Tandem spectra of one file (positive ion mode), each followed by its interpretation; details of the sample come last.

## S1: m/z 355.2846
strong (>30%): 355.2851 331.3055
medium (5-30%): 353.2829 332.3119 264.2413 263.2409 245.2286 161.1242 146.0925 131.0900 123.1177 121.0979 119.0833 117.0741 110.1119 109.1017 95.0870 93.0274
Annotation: Tentative composition C21H39O4+. RT 9.6 min.

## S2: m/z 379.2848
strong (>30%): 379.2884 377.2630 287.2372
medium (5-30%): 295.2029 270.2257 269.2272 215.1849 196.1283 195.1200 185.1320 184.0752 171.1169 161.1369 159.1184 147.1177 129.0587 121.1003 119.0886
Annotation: Small ions: 171.1169 C13H15+, 147.1177 C11H15+. No confident formula. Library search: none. RT 9.6 min.

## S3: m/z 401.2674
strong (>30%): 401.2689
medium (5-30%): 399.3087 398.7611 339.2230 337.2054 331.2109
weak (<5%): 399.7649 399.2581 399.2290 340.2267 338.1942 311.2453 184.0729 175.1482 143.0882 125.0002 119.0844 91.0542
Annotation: Composition C23H38NaO4+; not identified further. This ion alone may not settle the call. RT 9.6 min.

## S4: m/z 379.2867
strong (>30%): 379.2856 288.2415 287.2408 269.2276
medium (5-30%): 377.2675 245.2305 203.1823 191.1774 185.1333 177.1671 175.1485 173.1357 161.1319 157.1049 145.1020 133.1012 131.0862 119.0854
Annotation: Small ions: 145.1020 C11H13+, 133.1012 C10H13+, 131.0862 C10H11+, 119.0854 C9H11+. No confident formula. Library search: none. RT 9.6 min.

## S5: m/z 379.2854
strong (>30%): 379.2852 [C23H39O4+ (precursor)] 287.2387 [C20H31O+ (loss of C3H8O3)] 269.2264 [C20H29+ (loss of C3H10O4)]
medium (5-30%): 377.2674 361.2721 [C23H37O3+ (loss of H2O)] 288.2416 270.2316 259.2426 [C19H31+ (loss of C4H8O4)] 203.1794 [C15H23+ (loss of C8H16O4)] 175.1132 157.1053 149.0983 147.1187 145.1022 [C11H13+] 133.1001 129.0711 [C10H9+] 119.0838 105.0709 [C8H9+]
Annotation: C23H39O4+; most likely C23H38O4 as [M+H]+. No structure assigned. Confidence 0.96. RT 9.6 min.

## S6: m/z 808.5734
strong (>30%): 808.5705 184.0738 [C5H15NO4P+]
medium (5-30%): 806.5681 185.0771
weak (<5%): 125.0001
Annotation: [M+H]+ of C42H82NO11P; a weak lead is CCCCCCCCCCCCCCCC(=O)OCC(COP(=O)([O-])OCC[N+](C)(C)C)OC(=O)CCCCCCCC1OOC(CCCCCCCC)O1 or something close to it. Likely class: Glycerophospholipids. Confidence 0.52. RT 9.6 min.

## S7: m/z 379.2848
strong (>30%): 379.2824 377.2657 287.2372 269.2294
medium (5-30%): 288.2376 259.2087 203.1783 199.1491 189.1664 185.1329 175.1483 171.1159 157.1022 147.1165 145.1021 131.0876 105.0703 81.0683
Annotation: Composition C23H39O4+; not identified further. A better scan would help confirm this. RT 9.6 min.

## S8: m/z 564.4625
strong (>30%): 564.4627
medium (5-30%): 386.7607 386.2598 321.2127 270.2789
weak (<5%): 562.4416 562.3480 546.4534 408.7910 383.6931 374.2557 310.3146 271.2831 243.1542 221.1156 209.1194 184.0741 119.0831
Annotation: Losses from the precursor: H2O to 546.4534. No confident formula. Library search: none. RT 9.6 min.

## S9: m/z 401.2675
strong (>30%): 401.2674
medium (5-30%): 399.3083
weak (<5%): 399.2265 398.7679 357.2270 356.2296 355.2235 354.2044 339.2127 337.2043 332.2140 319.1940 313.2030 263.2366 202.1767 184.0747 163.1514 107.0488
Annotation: Composition C23H38NaO4+; not identified further. This ion alone may not settle the call. RT 9.6 min.

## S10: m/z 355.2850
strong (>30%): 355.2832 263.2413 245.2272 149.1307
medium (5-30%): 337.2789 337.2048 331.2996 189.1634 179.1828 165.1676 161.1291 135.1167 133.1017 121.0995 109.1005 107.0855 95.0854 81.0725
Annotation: Composition C21H39O4+; not identified further. RT 9.7 min.

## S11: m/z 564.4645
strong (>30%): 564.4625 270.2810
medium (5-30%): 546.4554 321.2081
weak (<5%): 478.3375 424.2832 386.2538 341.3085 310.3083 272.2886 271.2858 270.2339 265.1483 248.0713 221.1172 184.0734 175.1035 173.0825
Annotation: Losses from the precursor: H2O to 546.4554. Candidate ion formulas, none certain: C34H62NO5+ (60% of fragment height). Top candidate: [M+H]+ of C34H61NO5. Under C34H62NO5+: fragment formulas: 546.4554 C34H60NO4+, 321.2081 C19H29O4+, 270.2810 C17H36NO+, 221.1172 C13H17O3+. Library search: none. RT 9.7 min.

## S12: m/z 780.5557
strong (>30%): 780.5520 [C42H80NNaO8P+ (precursor)] 184.0737
medium (5-30%): 723.4919 [C39H73NaO8P+ (loss of C3H7N)] 721.4874 146.9830 [C2H5NaO4P+] 124.9994 86.0962 [C5H12N+]
weak (<5%): 724.4937 722.4855 599.5028 597.4855 577.5219 575.5007 185.0778
Annotation: Tentative composition C42H80NNaO8P+. Likely class: Glycerophospholipids. Confidence 0.62. RT 9.7 min.

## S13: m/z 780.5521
strong (>30%): 780.5567 [C42H80NNaO8P+ (precursor)] 184.0745
medium (5-30%): 723.4846 597.4900 185.0769 146.9822 [C2H5NaO4P+]
weak (<5%): 724.4954 721.4806 [C39H71NaO8P+ (loss of C3H9N)] 599.5027 577.5121 575.5048 504.3528 124.9994 86.0950
Annotation: Tentative composition C42H80NNaO8P+. Confidence 0.62. RT 9.7 min.

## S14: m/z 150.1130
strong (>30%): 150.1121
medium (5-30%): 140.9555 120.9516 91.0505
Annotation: Tentative composition C6H16NO3+. RT 9.8 min.

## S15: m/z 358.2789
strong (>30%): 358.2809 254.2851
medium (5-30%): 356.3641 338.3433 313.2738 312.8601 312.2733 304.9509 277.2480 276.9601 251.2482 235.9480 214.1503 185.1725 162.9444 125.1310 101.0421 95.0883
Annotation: Losses from the precursor: CH2O2 to 312.2733. No confident formula. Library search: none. RT 9.9 min.

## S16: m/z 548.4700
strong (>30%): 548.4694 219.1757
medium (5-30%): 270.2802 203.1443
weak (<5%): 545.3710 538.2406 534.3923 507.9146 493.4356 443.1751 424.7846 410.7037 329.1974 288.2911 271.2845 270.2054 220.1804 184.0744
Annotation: Candidate ion formulas, none certain: C34H62NO4+ (48% of fragment height). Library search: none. RT 9.9 min.

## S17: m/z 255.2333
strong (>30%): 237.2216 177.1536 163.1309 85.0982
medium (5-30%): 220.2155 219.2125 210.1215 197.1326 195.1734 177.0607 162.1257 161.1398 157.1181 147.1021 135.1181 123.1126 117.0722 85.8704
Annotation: Tentative composition C16H31O2+. RT 9.9 min.

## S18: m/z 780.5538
strong (>30%): 780.5532 [C42H80NNaO8P+ (precursor)] 184.0745
medium (5-30%): 146.9818 [C2H5NaO4P+]
weak (<5%): 778.5268 724.4933 723.4924 [C39H73NaO8P+ (loss of C3H7N)] 722.4933 721.4768 599.4945 597.4914 577.5220 575.5093 185.0787 125.0018 86.0971
Annotation: Tentative composition C42H80NNaO8P+. Confidence 0.62. RT 9.9 min.

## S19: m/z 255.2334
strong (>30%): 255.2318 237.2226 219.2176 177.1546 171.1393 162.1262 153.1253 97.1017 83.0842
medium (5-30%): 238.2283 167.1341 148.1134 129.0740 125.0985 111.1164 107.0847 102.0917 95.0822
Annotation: Tentative composition C16H31O2+. RT 10.0 min.

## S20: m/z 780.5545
strong (>30%): 780.5523 [C42H80NNaO8P+ (precursor)] 184.0745
medium (5-30%): 146.9817 [C2H5NaO4P+]
weak (<5%): 723.5022 722.4803 721.4810 599.5039 597.4915 577.5383 124.9984
Annotation: Tentative composition C42H80NNaO8P+. Likely class: Glycerophospholipids. Confidence 0.62. RT 10.0 min.

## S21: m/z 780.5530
strong (>30%): 184.0745
medium (5-30%): 780.5536 [C42H80NNaO8P+ (precursor)] 723.4963 [C39H73NaO8P+ (loss of C3H7N)] 146.9821 [C2H5NaO4P+]
weak (<5%): 721.4894 599.5048 597.4854 577.5190 185.0749 125.0001 86.0959
Annotation: Tentative composition C42H80NNaO8P+. Confidence 0.62. RT 10.0 min.

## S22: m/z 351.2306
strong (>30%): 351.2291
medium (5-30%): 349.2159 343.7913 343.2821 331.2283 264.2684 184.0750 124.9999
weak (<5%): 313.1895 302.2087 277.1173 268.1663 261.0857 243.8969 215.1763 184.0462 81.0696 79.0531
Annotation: Small ions: 81.0696 C6H9+. No confident formula. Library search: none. RT 10.1 min.

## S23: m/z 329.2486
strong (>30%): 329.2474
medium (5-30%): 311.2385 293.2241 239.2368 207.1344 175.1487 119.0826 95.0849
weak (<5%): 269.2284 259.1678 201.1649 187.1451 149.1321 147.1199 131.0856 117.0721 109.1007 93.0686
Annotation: Composition C22H33O2+; not identified further. RT 10.1 min.

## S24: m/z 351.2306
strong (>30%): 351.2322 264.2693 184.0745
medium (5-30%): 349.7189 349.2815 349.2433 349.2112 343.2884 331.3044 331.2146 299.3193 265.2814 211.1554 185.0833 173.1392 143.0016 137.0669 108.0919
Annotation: No confident formula. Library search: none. RT 10.1 min.

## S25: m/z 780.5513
strong (>30%): 184.0744
medium (5-30%): 780.5544 [C42H80NNaO8P+ (precursor)] 146.9820 [C2H5NaO4P+]
weak (<5%): 723.4952 [C39H73NaO8P+ (loss of C3H7N)] 722.4826 721.4813 [C39H71NaO8P+ (loss of C3H9N)] 599.4984 597.4849 577.5215 575.5060 185.0778 125.0005
Annotation: Tentative composition C42H80NNaO8P+. Confidence 0.62. RT 10.1 min.

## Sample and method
Organism or sample type: Mus musculus
Mass spectrometer: Bruker impact HD (Q-TOF)
Preparation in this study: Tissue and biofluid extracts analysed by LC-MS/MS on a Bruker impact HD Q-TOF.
Run details: material: fetal liver; treatment: poly(I:C) (maternal immune stimulation); time: embryonic day 17.5
Data set: Maternal and fetal metabolites during MIA (mouse) E17.5
Accession: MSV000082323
